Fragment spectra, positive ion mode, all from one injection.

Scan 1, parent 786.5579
w (<10%) at m/z 67.054 [C5H7+] 69.070 [C5H9+] 79.054 [C6H7+] 81.070 [C6H9+] 83.086 [C6H11+] 84.081 [C5H10N+] 93.070 [C7H9+] 95.086 [C7H11+] 109.102 121.101 142.123 [C8H16NO+] 183.061 226.951 237.222 [C16H29O+] 241.104 242.925 549.478 728.527.
s (30-70%) at m/z 548.476.
vs (>70%) at m/z 182.058 [C5H13NO4P+] 240.100 [C8H19NO5P+] 547.472 [C35H63O4+].
Tentative composition C43H81NO9P+. Confidence 0.54. It comes off at 1267 s.
Candidates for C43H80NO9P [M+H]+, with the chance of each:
  CCCCCCC=CCCCCCCCC(=O)OCC(COP(=O)(O)OCCNC(=O)CCCCC)OC(=O)CCCCCCCC=CCCCCCC (25%)
  CCCCC=CCCCCCCCC(=O)OCC(COP(=O)(O)OCCNC(=O)CCCCC)OC(=O)CCCCCCCCCC=CCCCCCC (3%)
  none of these (72%)

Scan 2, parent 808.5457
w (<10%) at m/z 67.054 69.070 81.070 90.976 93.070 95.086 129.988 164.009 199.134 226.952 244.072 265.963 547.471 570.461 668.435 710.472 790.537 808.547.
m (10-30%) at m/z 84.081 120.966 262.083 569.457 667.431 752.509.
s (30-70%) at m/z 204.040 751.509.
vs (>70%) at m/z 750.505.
Small ions: 84.081 C5H10N+, 81.070 C6H9+, 69.070 C5H9+. Formula: undetermined. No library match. It comes off at 1264 s.

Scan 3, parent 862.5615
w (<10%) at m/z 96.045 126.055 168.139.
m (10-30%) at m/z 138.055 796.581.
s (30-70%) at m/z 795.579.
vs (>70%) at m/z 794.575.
Small ions: 168.139 C10H18NO+, 126.055 C6H8NO2+. Formula: undetermined. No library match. It comes off at 1313 s.

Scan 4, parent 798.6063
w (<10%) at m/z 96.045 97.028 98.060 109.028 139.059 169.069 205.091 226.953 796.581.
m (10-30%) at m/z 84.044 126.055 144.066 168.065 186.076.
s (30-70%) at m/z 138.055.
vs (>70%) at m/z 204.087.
Small ions: 144.066 C6H10NO3+, 138.055 C7H8NO2+, 84.044 C4H6NO+. Formula: undetermined. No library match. It comes off at 1307 s.

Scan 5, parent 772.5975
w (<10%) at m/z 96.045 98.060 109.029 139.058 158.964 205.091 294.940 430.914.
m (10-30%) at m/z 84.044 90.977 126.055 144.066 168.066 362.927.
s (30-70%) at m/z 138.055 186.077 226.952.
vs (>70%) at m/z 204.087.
Small ions: 144.066 C6H10NO3+, 138.055 C7H8NO2+, 84.044 C4H6NO+. Formula: undetermined. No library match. It comes off at 1317 s.

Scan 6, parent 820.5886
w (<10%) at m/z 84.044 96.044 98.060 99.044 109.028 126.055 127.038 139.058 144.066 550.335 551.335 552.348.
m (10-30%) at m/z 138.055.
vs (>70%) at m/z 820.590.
Small ions: 144.066 C6H10NO3+, 84.044 C4H6NO+. Often a marker: 84.044 (glutamate or glutamine fragment); isomers are possible. Formula: undetermined. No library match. It comes off at 1307 s.

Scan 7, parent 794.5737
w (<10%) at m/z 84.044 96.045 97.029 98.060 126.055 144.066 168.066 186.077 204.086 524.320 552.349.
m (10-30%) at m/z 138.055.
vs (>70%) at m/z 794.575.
Small ions: 168.066 C8H10NO3+, 144.066 C6H10NO3+, 96.045 C5H6NO+, 84.044 C4H6NO+. Formula: undetermined. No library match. It comes off at 1313 s.

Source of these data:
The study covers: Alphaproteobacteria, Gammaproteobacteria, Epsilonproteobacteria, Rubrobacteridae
Mass spectrometer: maXis
Material: bacterial cells
Method: C18 reversed phase, positive ESI, maXis QToF
Extract: acetone extract of biomass
Study: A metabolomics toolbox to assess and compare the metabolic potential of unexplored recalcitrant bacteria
Tags: recalcitrant bacteria, marine bacteria, soil bacteria, novel bacteria species
MassIVE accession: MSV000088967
